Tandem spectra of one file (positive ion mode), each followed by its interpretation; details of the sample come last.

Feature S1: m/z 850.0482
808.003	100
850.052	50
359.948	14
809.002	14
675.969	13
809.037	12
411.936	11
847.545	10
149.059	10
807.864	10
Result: Precursor loses C3H6 to 808.003. No confident formula. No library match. Observed at 7.8 min.

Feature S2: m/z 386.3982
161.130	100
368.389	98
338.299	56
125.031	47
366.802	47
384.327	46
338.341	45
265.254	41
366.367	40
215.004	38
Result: Precursor loses H2O to 368.389. No confident formula. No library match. Observed at 7.8 min.

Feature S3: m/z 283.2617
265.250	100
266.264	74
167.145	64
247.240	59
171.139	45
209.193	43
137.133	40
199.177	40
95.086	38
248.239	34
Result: Tentative composition C18H35O2+. Some main peaks are unassigned, so the spectrum may be mixed. Observed at 7.8 min.

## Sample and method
Source: Homo sapiens
Instrument: maXis
Extract: 80% methanol
Method: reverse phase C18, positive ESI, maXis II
Treatment: decomposition of donor body outdoors
Clinical group: deceased
Material: skin swab
Project: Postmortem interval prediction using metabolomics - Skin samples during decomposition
